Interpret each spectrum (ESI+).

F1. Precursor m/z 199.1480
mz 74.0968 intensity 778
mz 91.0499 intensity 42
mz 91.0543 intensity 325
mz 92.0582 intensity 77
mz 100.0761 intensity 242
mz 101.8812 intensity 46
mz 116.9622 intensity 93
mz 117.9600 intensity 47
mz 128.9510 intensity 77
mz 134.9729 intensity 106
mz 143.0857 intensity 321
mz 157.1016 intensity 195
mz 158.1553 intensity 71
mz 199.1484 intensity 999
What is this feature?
Ion formula probably C15H19+. May be an in-source fragment. tR 271 s.

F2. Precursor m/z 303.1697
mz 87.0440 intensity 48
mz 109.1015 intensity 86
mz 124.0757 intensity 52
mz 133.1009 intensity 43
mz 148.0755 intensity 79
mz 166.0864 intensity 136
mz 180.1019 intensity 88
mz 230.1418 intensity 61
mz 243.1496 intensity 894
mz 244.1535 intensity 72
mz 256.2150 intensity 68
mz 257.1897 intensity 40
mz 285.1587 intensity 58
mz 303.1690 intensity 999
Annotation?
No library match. Ranked ion formulas (unconfirmed): C17H23N2O3+, score 0.88. Top candidate: [M+H]+ of C17H22N2O3. Assuming C17H23N2O3+: main product ions: 243.1496 C15H19N2O+, 180.1019 C10H14NO2+, 166.0864 C9H12NO2+, 148.0755 C9H10NO+, 133.1009 C10H13+, 124.0757 C7H10NO+, 109.1015 C8H13+, 87.0440 C4H7O2+. Precursor loses C2H4O2 to 243.1496. tR 271 s.

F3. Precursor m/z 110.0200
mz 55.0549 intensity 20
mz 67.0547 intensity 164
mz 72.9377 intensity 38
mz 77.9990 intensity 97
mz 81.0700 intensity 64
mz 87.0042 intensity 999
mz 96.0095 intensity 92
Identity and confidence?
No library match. Formula: undetermined. tR 272 s.

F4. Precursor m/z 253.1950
mz 95.0856 intensity 73 "C7H11+"
mz 105.0700 intensity 50 "C8H9+"
mz 109.1012 intensity 61 "C8H13+"
mz 135.0805 intensity 170
mz 157.1015 intensity 67 "C12H13+ (C7H12 lost)"
mz 171.1171 intensity 221 "C13H15+ (C6H10 lost)"
mz 183.1170 intensity 163 "C14H15+ (C5H10 lost)"
mz 193.1229 intensity 140
mz 197.1329 intensity 185 "C15H17+ (C4H8 lost)"
mz 211.1487 intensity 141 "C16H19+ (C3H6 lost)"
mz 217.1219 intensity 46
mz 235.1325 intensity 59
mz 238.1721 intensity 165 "C18H22+•"
mz 253.1951 intensity 999 "C19H25+ precursor"
What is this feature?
Composition C19H25+; not identified further. A better scan would help confirm this. (p = 0.97). tR 274 s.

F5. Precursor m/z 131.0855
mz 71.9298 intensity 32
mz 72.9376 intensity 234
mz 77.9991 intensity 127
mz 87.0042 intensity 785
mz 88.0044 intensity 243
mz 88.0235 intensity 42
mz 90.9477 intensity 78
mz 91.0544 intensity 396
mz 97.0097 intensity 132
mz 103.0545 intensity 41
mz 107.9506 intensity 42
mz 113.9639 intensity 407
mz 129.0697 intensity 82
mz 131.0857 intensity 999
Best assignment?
Ion formula probably C10H11+. Some main peaks are unassigned, so the spectrum may be mixed. tR 275 s.

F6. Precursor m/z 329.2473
mz 81.0701 intensity 190 "C6H9+"
mz 107.0856 intensity 182 "C8H11+"
mz 119.0857 intensity 188 "C9H11+"
mz 135.1170 intensity 227 "C10H15+"
mz 145.1013 intensity 191 "C11H13+"
mz 147.1170 intensity 313 "C11H15+"
mz 161.1327 intensity 476 "C12H17+"
mz 173.1330 intensity 213 "C13H17+"
mz 175.1483 intensity 237 "C13H19+"
mz 193.1226 intensity 253 "C12H17O2+"
mz 237.1641 intensity 511
mz 255.2109 intensity 785 "C19H27+ (C3H6O2 lost)"
mz 283.1693 intensity 999
mz 329.2474 intensity 750 "C22H33O2+ precursor"
Annotation?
Composition C22H33O2+; not identified further. A better scan would help confirm this. (p = 0.91). tR 275 s.

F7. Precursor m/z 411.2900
mz 81.0702 intensity 102 "C6H9+"
mz 95.0858 intensity 116 "C7H11+"
mz 109.1013 intensity 113 "C8H13+"
mz 121.1012 intensity 102 "C9H13+"
mz 133.1012 intensity 90 "C10H13+"
mz 145.1014 intensity 227 "C11H13+"
mz 157.1020 intensity 120 "C12H13+"
mz 159.1172 intensity 191 "C12H15+"
mz 211.1479 intensity 222 "C16H19+"
mz 253.1953 intensity 88 "C19H25+"
mz 292.2264 intensity 112
mz 371.1839 intensity 262
mz 393.2780 intensity 206 "C27H37O2+ (H2O lost)"
mz 411.2877 intensity 999 "C27H39O3+ precursor"
Identity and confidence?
Composition C27H39O3+; not identified further. (p = 0.90). tR 277 s.

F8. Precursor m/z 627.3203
mz 108.0809 intensity 114 "C7H10N+"
mz 126.0914 intensity 214 "C7H12NO+"
mz 150.0916 intensity 999 "C9H12NO+"
mz 166.0687 intensity 243 "C9H12NS+"
mz 168.0480 intensity 217 "C8H10NOS+"
mz 168.1022 intensity 184 "C9H14NO2+"
mz 180.1019 intensity 83 "C10H14NO2+"
mz 210.0587 intensity 234 "C10H12NO2S+"
mz 233.1660 intensity 135 "C14H21N2O+"
mz 275.1754 intensity 704 "C16H23N2O2+"
mz 276.1797 intensity 71
mz 291.1529 intensity 78 "C16H23N2OS+"
mz 293.1861 intensity 299 "C16H25N2O3+"
mz 335.1424 intensity 239
Identity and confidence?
Ion formula probably C33H47N4O6S+. (p = 0.81). tR 278 s.

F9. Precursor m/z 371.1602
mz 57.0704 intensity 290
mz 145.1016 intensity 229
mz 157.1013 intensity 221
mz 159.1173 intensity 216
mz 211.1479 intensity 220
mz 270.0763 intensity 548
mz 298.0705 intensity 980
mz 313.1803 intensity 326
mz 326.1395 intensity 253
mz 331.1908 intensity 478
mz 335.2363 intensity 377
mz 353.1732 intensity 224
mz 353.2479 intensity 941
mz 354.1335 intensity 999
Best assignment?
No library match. Formula: undetermined. Precursor loses NH3 to 354.1335, CH3NO to 326.1395. By mass alone: 159.1173 C12H15+, 157.1013 C12H13+, 145.1016 C11H13+, 57.0704 C4H9+. tR 278 s.

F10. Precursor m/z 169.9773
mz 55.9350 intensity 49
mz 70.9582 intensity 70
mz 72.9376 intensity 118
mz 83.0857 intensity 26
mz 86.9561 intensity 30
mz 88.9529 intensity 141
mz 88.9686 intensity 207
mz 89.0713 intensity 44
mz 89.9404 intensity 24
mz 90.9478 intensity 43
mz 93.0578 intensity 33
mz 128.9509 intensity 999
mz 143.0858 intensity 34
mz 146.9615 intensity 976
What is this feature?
Reads as inorganic or metal-containing ion. (p = 0.80). tR 279 s.

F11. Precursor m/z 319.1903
mz 97.1013 intensity 304 "C7H13+"
mz 109.1015 intensity 346 "C8H13+"
mz 121.1012 intensity 302 "C9H13+"
mz 147.1172 intensity 272 "C11H15+"
mz 149.0965 intensity 290 "C10H13O+"
mz 165.0912 intensity 999 "C10H13O2+"
mz 177.0915 intensity 399 "C11H13O2+"
mz 203.1064 intensity 675 "C13H15O2+"
mz 255.2113 intensity 412
mz 273.1855 intensity 293 "C18H25O2+ (CH2O2 lost)"
mz 273.2218 intensity 653
mz 301.1801 intensity 479 "C19H25O3+ (H2O lost)"
mz 301.2156 intensity 382
mz 319.1901 intensity 755 "C19H27O4+ precursor"
Annotation?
C19H27O4+; most likely C19H26O4 as [M+H]+. No structure assigned. (p = 0.78). tR 279 s.
Ranked candidates for C19H26O4 [M+H]+: Cc1c(C)c2c(c(C)c1O)C=CC(C)(CCCC(C)C(=O)O)O2 (in silico) (0.12) | none of these (0.88)

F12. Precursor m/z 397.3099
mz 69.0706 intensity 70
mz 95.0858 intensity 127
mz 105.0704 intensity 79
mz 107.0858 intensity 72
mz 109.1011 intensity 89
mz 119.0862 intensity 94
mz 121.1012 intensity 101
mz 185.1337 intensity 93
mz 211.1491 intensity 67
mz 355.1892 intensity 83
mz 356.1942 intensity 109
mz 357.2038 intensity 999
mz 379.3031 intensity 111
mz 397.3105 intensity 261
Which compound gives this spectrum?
Composition C27H41O2+; not identified further. Some main peaks are unassigned, so the spectrum may be mixed. tR 280 s.

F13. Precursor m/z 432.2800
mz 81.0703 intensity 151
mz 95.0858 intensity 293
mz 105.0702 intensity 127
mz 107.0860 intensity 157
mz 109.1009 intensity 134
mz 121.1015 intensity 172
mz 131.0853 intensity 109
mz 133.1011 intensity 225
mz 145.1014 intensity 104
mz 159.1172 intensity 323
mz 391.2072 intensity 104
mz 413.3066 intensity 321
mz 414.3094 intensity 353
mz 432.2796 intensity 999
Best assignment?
C24H40NaO5+; most likely C24H40O5 as [M+Na]+. No structure assigned. The selected precursor is its M+1 isotope peak. (p = 0.78). tR 280 s.

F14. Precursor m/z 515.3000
mz 54.7034 intensity 20
mz 59.4598 intensity 25
mz 166.6048 intensity 32
mz 168.4105 intensity 28
mz 269.5078 intensity 27
mz 337.1915 intensity 28
mz 346.5638 intensity 24
mz 497.2863 intensity 268 "C28H42NaO6+ (H2O lost)"
mz 515.2959 intensity 999 "C28H44NaO7+ precursor"
Identity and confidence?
Ion formula probably C28H44NaO7+. A better scan would help confirm this. (p = 0.77). tR 281 s.
Ranked candidates for C28H44O7 [M+Na]+: CC(C1OC1C(C)(O)C1CCC2C3=CC(=O)C4CC(O)C(O)CC4(C)C3C(O)CC21C)C(C)(C)O (0.07) | CC(C)C(C)C1OC1C(C)(O)C1CCC2(O)C3=CC(=O)C4CC(O)C(O)CC4(C)C3C(O)CC12C (0.03) | none of these (0.90)

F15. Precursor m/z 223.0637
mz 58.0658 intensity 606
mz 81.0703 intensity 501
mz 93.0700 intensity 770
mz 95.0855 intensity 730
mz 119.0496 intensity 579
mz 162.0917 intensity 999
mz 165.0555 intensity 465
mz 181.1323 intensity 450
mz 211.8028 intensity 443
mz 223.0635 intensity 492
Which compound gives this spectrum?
Reads as inorganic or metal-containing ion. A better scan would help confirm this. (p = 0.78). tR 282 s.

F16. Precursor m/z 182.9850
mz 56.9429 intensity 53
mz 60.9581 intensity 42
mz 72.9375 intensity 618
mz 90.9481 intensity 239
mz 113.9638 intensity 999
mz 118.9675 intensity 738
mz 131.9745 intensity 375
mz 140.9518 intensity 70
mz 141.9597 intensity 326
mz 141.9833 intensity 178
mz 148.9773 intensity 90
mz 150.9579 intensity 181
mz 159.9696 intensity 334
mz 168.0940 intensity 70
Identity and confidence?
Reads as inorganic or metal-containing ion. (p = 0.80). tR 282 s.

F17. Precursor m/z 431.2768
mz 69.0703 intensity 60 "C5H9+"
mz 81.0702 intensity 189 "C6H9+"
mz 93.0701 intensity 83 "C7H9+"
mz 95.0857 intensity 163 "C7H11+"
mz 107.0852 intensity 107 "C8H11+"
mz 109.1014 intensity 179 "C8H13+"
mz 119.0857 intensity 65 "C9H11+"
mz 121.1014 intensity 142 "C9H13+"
mz 147.1170 intensity 165 "C11H15+"
mz 157.1010 intensity 66 "C12H13+"
mz 159.1175 intensity 125 "C12H15+"
mz 395.2964 intensity 174
mz 413.3077 intensity 303
mz 431.2782 intensity 999 "C24H40NaO5+ precursor"
Best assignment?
C24H40NaO5+; most likely C24H40O5 as [M+Na]+. No structure assigned. (p = 0.92). tR 284 s.

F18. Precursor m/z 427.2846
mz 95.0856 intensity 179 "C7H11+"
mz 97.1012 intensity 162 "C7H13+"
mz 107.0856 intensity 170 "C8H11+"
mz 109.1014 intensity 341 "C8H13+"
mz 159.1171 intensity 144 "C12H15+"
mz 173.0965 intensity 157 "C12H13O+"
mz 283.1692 intensity 380 "C19H23O2+"
mz 285.1848 intensity 253 "C19H25O2+"
mz 315.1958 intensity 216 "C20H27O3+"
mz 355.2637 intensity 307 "C24H35O2+ (C3H4O2 lost)"
mz 381.2801 intensity 267 "C26H37O2+ (CH2O2 lost)"
mz 391.2633 intensity 166 "C27H35O2+ (2 H2O lost)"
mz 409.2720 intensity 633
mz 427.2831 intensity 999 "C27H39O4+ precursor"
Annotation?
Composition C27H39O4+; not identified further. Likely class: Steroids and steroid derivatives. (p = 0.99). tR 284 s.

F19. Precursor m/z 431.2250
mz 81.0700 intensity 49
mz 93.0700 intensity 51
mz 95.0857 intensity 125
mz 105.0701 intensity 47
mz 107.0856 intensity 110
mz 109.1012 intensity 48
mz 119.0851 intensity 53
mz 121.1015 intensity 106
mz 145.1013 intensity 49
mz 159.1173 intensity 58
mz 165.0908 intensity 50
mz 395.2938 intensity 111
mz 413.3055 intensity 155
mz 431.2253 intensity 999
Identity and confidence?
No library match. Formula: undetermined. By mass alone: 159.1173 C12H15+, 145.1013 C11H13+, 121.1015 C9H13+, 119.0851 C9H11+, 109.1012 C8H13+, 107.0856 C8H11+, 105.0701 C8H9+, 95.0857 C7H11+, 93.0700 C7H9+, 81.0700 C6H9+. tR 284 s.

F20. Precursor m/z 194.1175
mz 58.0657 intensity 191 "C3H8N+"
mz 71.9523 intensity 267
mz 81.0702 intensity 15
mz 107.0493 intensity 18
mz 111.9684 intensity 114
mz 112.9665 intensity 29
mz 112.9786 intensity 135
mz 129.9793 intensity 33
mz 130.9892 intensity 127
mz 135.0442 intensity 652 "C8H7O2+ (C3H9N lost)"
mz 135.1170 intensity 17
mz 147.1170 intensity 53
mz 149.1328 intensity 26
mz 194.1178 intensity 999 "C11H16NO2+ precursor"
Annotation?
C11H16NO2+; most likely C11H16NO2 as [M]+. No structure assigned. (p = 0.81). tR 285 s.
Ranked candidates for C11H16NO2 [M]+: (4-carboxyphenyl)methyl-trimethylazanium, C[N+](C)(C)Cc1ccc(C(=O)O)cc1 (0.48) | (3-carboxyphenyl)methyl-trimethylazanium, C[N+](C)(C)Cc1cccc(C(=O)O)c1 (0.03) | none of these (0.49)

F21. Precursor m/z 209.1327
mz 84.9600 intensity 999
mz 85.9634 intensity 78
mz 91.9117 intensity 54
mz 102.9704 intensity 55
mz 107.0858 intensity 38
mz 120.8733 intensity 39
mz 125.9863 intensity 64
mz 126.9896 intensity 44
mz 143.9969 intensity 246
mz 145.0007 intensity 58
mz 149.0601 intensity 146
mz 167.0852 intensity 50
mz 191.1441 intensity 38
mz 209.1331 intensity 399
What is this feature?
Reads as calcium adduct ion (CaC10H21N2+). (p = 0.58). tR 287 s.

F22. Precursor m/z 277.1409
mz 67.0546 intensity 30 "C5H7+"
mz 79.0546 intensity 108 "C6H7+"
mz 81.0702 intensity 87 "C6H9+"
mz 91.0542 intensity 33 "C7H7+"
mz 93.0702 intensity 176 "C7H9+"
mz 95.0857 intensity 91 "C7H11+"
mz 107.0857 intensity 127 "C8H11+"
mz 109.1013 intensity 30 "C8H13+"
mz 121.1014 intensity 159 "C9H13+"
mz 135.1170 intensity 122 "C10H15+"
mz 149.1326 intensity 102 "C11H17+"
mz 231.1745 intensity 41
mz 259.2049 intensity 27
mz 277.1414 intensity 999 "C14H22NaO4+ precursor"
Annotation?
C14H22NaO4+; most likely C14H22O4 as [M+Na]+. No structure assigned. (p = 0.88). tR 287 s.

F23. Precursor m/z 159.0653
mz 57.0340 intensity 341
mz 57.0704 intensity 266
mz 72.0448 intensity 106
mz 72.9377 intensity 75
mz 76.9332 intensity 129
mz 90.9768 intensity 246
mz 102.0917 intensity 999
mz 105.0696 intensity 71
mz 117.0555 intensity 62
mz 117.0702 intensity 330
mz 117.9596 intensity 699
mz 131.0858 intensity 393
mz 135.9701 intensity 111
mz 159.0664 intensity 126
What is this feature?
Ion formula probably C7H11O4+. The call may need more than this one scan. tR 289 s.

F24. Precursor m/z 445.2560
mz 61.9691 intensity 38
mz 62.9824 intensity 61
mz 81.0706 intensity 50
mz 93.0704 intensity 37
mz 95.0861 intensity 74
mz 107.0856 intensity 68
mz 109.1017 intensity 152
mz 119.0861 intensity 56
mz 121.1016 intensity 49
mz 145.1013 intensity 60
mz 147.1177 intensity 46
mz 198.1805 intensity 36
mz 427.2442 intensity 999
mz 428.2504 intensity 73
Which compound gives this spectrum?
C24H38NaO6+; most likely C24H38O6 as [M+Na]+. No structure assigned. tR 289 s.

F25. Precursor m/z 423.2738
mz 81.0703 intensity 128 "C6H9+"
mz 93.0701 intensity 252 "C7H9+"
mz 95.0857 intensity 273 "C7H11+"
mz 105.0700 intensity 142 "C8H9+"
mz 109.1013 intensity 142 "C8H13+"
mz 130.0654 intensity 467
mz 133.1015 intensity 149 "C10H13+"
mz 145.1013 intensity 148 "C11H13+"
mz 159.1169 intensity 130 "C12H15+"
mz 168.1020 intensity 149
mz 323.2364 intensity 152 "C23H31O+"
mz 341.2476 intensity 322 "C23H33O2+ (CH6O4 lost)"
mz 351.2324 intensity 219 "C24H31O2+ (H8O4 lost)"
mz 405.2638 intensity 999 "C24H37O5+ (H2O lost)"
Best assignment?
C24H39O6+; most likely C24H38O6 as [M+H]+. No structure assigned. A better scan would help confirm this. (p = 0.89). tR 292 s.

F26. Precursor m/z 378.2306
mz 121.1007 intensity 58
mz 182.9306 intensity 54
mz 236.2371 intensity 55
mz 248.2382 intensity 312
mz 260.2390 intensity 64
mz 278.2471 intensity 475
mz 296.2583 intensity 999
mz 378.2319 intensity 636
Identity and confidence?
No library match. Ranked ion formulas (unconfirmed): C18H36NO5S+, score 0.59. Top candidate: [M+H]+ of C18H35NO5S. Assuming C18H36NO5S+: peaks explained: 296.2583 C18H34NO2+, 278.2471 C18H32NO+, 248.2382 C17H30N+, 236.2371 C16H30N+, 121.1007 C9H13+. tR 295 s.

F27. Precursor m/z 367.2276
mz 55.0549 intensity 135 "C4H7+"
mz 67.0549 intensity 74 "C5H7+"
mz 83.0496 intensity 68 "C5H7O+"
mz 95.0859 intensity 63 "C7H11+"
mz 101.0599 intensity 485 "C5H9O2+"
mz 134.1547 intensity 63
mz 173.0962 intensity 86 "C12H13O+"
mz 223.1491 intensity 130 "C17H19+"
mz 233.1332 intensity 74 "C18H17+"
mz 266.1668 intensity 680 "C19H22O+•"
mz 267.1744 intensity 999 "C19H23O+"
mz 349.1835 intensity 128
mz 367.2285 intensity 485 "C24H31O3+ precursor"
What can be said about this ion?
Ion formula probably C24H31O3+. (p = 0.78). tR 296 s.

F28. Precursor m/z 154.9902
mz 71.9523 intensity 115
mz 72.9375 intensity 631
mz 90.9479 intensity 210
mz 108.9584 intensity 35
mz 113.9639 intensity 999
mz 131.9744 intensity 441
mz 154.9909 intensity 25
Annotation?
Reads as inorganic or metal-containing ion. (p = 0.80). tR 296 s.

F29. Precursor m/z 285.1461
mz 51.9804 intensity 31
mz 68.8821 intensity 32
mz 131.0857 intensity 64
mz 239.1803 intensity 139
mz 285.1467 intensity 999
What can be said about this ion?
Composition C16H22NaO3+; not identified further. This ion alone may not settle the call. tR 299 s.

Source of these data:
Organism: Rattus norvegicus
Mass spectrometer: Q Exactive
Preparation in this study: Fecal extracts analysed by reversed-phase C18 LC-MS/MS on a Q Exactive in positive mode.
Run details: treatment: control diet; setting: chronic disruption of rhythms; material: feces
Title: ONR Primary - Rat - fecal
